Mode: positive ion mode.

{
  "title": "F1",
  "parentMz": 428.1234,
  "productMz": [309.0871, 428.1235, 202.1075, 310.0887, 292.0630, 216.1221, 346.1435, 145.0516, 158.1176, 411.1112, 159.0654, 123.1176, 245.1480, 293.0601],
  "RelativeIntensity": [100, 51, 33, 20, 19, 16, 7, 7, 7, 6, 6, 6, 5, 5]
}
Best ion formula, uncertain: C24H18N3O5+. Estimated probability 0.65. It comes off at 3.7 min.
Fragment ions: m/z 292.0630 C17H10NO4+; m/z 309.0871 C17H13N2O4+; m/z 428.1235 precursor

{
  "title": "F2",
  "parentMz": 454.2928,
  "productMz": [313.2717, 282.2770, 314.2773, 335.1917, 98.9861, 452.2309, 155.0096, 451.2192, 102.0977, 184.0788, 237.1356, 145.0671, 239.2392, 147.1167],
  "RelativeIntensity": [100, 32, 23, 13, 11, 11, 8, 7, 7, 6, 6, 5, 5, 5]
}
The ion is C21H45NO7P+. A better scan would help confirm this. It comes off at 6.0 min.

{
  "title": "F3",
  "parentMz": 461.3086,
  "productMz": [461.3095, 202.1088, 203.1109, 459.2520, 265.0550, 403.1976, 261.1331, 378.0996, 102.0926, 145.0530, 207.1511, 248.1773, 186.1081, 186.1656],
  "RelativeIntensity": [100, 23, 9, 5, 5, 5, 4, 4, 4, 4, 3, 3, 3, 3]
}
By mass alone: 102.0926 C5H12NO+. It comes off at 3.9 min.

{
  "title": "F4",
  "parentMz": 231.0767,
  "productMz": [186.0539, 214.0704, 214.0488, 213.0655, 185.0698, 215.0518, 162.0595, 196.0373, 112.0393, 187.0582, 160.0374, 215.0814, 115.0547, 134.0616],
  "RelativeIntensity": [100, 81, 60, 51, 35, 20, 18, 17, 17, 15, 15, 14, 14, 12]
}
Best ion formula, uncertain: C12H11N2O3+. This spectrum alone may not be enough to confirm it. It comes off at 3.4 min.

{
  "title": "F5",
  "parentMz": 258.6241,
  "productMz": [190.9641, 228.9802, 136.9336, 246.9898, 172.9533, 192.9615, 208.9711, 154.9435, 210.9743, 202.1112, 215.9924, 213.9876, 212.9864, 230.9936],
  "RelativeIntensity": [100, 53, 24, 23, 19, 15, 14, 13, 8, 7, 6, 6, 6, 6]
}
Likely inorganic or metal-containing ion. Estimated probability 0.80. It comes off at 5.7 min.

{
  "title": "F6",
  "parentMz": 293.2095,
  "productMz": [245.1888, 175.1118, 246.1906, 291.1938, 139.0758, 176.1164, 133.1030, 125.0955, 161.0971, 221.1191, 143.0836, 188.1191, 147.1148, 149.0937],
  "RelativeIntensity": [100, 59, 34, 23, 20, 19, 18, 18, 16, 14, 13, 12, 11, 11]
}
The ion is C18H29O3+. It comes off at 5.8 min.

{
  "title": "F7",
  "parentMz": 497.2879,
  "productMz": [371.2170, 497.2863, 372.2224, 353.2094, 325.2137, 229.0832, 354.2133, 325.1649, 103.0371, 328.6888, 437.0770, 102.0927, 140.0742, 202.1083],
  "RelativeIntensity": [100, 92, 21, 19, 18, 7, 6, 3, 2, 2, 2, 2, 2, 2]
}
Best ion formula, uncertain: C28H42NaO6+. This ion alone may not settle the call. It comes off at 6.4 min.

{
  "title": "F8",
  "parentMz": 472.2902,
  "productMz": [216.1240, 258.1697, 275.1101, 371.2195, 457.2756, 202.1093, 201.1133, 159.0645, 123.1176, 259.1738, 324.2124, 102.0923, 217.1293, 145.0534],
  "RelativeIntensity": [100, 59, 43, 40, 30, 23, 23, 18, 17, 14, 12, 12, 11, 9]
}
By mass alone: 123.1176 C9H15+, 102.0923 C5H12NO+. It comes off at 4.3 min.

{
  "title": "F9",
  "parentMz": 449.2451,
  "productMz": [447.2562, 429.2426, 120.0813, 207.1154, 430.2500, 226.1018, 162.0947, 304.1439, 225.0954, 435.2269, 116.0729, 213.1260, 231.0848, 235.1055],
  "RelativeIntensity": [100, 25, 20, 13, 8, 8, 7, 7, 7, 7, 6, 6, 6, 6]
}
Mass differences fit HF to 429.2426. By mass alone: 120.0813 C8H10N+. Often a marker: 120.0813 (phenylalanine immonium); isomers are possible. It comes off at 3.4 min.

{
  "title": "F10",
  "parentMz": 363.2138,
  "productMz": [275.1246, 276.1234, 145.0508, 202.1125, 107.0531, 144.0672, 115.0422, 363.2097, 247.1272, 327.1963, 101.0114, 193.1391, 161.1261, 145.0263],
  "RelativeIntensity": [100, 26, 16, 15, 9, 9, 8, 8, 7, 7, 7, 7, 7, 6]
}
Best ion formula, uncertain: C19H32NaO5+. This ion alone may not settle the call. Estimated probability 0.66. It comes off at 6.1 min.
Fragment ions: m/z 145.0263 C7H6NaO2+; m/z 145.0508 C6H9O4+; m/z 275.1246 C14H20NaO4+ loss of C5H12O

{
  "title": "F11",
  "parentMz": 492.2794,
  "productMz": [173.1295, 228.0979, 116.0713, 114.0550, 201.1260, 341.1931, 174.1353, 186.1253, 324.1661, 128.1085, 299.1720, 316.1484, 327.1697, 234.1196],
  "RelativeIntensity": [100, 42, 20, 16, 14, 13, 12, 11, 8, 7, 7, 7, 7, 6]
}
By mass alone: 128.1085 C7H14NO+, 116.0713 C5H10NO2+, 114.0550 C5H8NO2+. It comes off at 3.3 min.

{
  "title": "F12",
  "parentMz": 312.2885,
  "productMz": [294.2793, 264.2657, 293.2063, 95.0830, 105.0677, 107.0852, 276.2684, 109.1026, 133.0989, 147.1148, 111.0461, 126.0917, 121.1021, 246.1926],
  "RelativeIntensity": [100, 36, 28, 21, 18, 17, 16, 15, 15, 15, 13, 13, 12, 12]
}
The ion is C19H38NO2+. It comes off at 5.7 min.

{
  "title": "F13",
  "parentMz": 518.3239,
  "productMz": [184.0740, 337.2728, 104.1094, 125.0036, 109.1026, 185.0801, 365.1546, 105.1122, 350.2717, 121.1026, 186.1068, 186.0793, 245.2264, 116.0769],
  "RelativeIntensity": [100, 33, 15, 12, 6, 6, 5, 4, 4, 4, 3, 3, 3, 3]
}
Tentatively the lipid LPC 18:3 (C26H48NO7P, [M+H]+). Estimated probability 0.66. It comes off at 5.6 min.
Fragment ions: m/z 109.1026 C8H13+; m/z 184.0740 C5H15NO4P+; m/z 337.2728 C21H37O3+; m/z 350.2717 C21H36NO3+

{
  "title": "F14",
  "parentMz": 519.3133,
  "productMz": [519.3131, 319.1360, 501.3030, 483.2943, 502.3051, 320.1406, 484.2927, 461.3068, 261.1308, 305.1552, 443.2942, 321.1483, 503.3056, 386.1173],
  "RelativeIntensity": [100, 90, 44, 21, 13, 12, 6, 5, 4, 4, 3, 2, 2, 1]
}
Mass differences fit H2O to 501.3030, 2 H2O to 483.2943. Formula candidates: C33H43O5+ (score 0.53, explains 70%). Under C33H43O5+: fragments: 501.3030 C33H41O4+, 483.2943 C33H39O3+, 461.3068 C31H41O3+, 319.1360 C21H19O3+. It comes off at 4.0 min.

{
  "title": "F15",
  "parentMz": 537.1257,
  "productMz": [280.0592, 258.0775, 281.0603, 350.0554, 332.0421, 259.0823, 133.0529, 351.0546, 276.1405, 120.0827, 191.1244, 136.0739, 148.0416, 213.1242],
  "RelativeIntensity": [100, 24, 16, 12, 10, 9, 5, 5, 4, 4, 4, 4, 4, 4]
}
Best ion formula, uncertain: C28H22N2NaO8+. This ion alone may not settle the call. Estimated probability 0.62. It comes off at 3.3 min.
Fragment ions: m/z 258.0775 C14H12NO4+; m/z 276.1405 C19H18NO+; m/z 280.0592 C14H11NNaO4+; m/z 332.0421 C15H10NO8+

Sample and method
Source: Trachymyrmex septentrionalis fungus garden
Instrument: maXis
Extract: dichloromethane:methanol 2:1
Method: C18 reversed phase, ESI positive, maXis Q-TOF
Material: fungus garden
Study: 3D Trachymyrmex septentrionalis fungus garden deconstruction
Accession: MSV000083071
